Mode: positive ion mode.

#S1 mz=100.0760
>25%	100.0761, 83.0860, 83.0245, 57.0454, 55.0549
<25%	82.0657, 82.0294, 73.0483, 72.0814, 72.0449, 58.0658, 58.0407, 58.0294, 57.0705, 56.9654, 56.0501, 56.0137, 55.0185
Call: Ion formula probably C5H10NO+. May be an in-source fragment. Retention 44 s.

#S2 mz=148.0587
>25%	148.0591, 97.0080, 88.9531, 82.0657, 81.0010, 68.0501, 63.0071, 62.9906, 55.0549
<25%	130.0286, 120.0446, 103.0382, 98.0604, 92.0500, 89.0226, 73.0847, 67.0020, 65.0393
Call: Precursor loses CH3NO to 103.0382. No formula scored well. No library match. Retention 156 s.

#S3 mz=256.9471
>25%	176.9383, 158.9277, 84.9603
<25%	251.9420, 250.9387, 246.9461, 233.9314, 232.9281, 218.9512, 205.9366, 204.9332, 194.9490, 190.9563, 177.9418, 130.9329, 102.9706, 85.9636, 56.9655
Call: Likely inorganic or metal-containing ion. Retention 173 s.

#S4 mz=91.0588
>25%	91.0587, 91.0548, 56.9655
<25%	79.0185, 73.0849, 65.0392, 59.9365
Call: No formula scored well. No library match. Retention 187 s.

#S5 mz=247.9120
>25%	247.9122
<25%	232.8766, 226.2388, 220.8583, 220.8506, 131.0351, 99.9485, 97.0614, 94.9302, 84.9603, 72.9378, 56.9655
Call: Likely inorganic or metal-containing ion. Retention 188 s.

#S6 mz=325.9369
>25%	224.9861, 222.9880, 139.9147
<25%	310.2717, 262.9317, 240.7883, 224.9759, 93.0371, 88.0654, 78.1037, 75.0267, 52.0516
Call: Likely inorganic or metal-containing ion. Retention 191 s.

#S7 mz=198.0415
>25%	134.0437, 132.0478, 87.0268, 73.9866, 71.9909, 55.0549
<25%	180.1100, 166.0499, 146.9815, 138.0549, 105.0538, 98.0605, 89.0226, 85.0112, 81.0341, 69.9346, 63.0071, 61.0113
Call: Fragments with one fitting formula: 81.0341 C5H5O+, 55.0549 C4H7+. No formula scored well. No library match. Retention 209 s.

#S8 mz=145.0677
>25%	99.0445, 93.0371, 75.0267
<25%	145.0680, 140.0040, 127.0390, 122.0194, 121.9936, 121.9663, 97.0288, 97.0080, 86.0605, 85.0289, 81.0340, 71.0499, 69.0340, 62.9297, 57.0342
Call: Fragments with one fitting formula: 71.0499 C4H7O+, 69.0340 C4H5O+. Formula candidates: C7H13OS+ (47% of fragment height). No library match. Retention 211 s.

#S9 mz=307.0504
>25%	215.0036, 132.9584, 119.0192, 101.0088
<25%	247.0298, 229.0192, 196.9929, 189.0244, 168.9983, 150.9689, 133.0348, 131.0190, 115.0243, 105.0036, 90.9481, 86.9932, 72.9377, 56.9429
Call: Precursor loses C2H4O2 to 247.0298, C6H8O6 to 131.0190. No formula scored well. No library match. Retention 266 s.

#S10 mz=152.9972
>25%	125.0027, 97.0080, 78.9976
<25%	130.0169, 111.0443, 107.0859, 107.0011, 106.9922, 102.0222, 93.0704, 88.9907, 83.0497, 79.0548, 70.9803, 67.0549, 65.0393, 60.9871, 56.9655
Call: Likely aluminium adduct ion: AlC3H5NO3Na+. Retention 267 s.

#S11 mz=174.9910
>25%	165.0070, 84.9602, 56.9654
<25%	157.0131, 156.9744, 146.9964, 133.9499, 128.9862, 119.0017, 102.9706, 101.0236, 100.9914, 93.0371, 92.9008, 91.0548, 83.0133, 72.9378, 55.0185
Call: Likely calcium adduct ion: CaC4H7O5+. Retention 271 s.

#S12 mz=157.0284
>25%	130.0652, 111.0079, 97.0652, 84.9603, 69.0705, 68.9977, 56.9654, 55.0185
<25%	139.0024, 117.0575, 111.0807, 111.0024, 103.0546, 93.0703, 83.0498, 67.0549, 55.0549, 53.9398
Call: Fragments with one fitting formula: 83.0498 C5H7O+, 55.0185 C3H3O+. No formula scored well. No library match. Retention 301 s.

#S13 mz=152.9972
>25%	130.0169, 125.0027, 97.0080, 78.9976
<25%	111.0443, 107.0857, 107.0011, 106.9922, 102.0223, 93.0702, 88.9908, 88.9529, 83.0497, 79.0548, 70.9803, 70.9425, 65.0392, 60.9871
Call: Likely aluminium adduct ion: AlC3H5NO3Na+. Retention 317 s.

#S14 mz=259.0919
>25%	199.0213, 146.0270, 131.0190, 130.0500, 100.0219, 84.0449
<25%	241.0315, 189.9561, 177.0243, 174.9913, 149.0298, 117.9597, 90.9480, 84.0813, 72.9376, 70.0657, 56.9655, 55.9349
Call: Ion formula C10H15N2O6+; adduct and structure open. Retention 326 s.

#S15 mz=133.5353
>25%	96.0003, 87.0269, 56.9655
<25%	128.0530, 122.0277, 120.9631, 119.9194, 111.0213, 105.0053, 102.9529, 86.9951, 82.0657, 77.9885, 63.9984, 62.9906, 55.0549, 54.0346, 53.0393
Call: No formula scored well. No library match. Retention 336 s.

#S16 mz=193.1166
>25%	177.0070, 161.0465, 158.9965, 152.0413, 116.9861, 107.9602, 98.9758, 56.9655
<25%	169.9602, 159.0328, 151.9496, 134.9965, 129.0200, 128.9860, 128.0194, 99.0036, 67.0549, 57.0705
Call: No formula scored well. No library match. Retention 339 s.

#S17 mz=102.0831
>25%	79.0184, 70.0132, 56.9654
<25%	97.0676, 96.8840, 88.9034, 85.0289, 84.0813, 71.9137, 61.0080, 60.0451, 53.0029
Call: No formula scored well. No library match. Retention 359 s.

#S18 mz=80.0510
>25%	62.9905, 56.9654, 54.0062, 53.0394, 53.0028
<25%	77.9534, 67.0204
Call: Precursor loses HCN to 53.0394. Fragments with one fitting formula: 53.0394 C4H5+. No formula scored well. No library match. Retention 366 s.

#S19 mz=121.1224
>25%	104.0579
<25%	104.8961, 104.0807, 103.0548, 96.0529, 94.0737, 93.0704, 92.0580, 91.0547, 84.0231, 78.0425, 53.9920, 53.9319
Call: No formula scored well. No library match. Retention 368 s.

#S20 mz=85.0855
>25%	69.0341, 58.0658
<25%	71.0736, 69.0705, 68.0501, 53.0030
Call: No formula scored well. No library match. Retention 372 s.

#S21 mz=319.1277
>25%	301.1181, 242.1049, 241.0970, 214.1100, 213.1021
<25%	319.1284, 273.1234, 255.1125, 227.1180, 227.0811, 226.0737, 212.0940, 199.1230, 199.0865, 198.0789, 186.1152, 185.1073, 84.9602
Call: Likely metal adduct ion. Retention 374 s.

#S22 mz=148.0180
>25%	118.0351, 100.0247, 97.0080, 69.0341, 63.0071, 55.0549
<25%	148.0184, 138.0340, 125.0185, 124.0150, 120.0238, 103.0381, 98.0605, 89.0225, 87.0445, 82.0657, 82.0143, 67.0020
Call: Fragments with one fitting formula: 87.0445 C4H7O2+, 69.0341 C4H5O+, 55.0549 C4H7+. No formula scored well. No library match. Retention 405 s.

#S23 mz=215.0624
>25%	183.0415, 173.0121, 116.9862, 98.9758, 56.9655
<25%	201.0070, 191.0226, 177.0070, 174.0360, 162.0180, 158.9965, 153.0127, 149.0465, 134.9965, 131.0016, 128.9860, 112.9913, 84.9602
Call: No formula scored well. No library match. Retention 423 s.

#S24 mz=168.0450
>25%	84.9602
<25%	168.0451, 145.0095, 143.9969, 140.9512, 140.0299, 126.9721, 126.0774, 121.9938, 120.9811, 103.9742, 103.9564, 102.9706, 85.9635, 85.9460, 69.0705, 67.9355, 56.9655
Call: Ion formula probably C6H11NNaOS+. Retention 439 s.
Structure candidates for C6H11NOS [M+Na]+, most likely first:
0.42 5-methylsulfinylpentyl nitrile, C[S+]([O-])CCCCC#N
0.58 other

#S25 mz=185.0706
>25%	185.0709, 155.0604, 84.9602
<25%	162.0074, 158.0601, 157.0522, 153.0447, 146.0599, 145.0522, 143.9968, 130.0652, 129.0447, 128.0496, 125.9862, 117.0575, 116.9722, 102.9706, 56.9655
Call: Precursor loses CH2O to 155.0604. Fragments with one fitting formula: 130.0652 C9H8N+, 128.0496 C9H6N+. No formula scored well. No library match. Retention 479 s.

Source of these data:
Source: Arabidopsis thaliana
MS platform: Q Exactive
Study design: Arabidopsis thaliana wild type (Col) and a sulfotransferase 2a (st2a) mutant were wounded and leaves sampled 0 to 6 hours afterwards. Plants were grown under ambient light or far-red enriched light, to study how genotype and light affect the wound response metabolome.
Setting: ambient light
Method: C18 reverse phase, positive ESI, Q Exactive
Time: 1 h after wounding
Genotype: sulfotransferase 2a mutant
Treatment: wounding
Extract: methanol-water (1:1)
Material: leaves
Dataset: Athaliana WT mutant 0-6h positive mode
MassIVE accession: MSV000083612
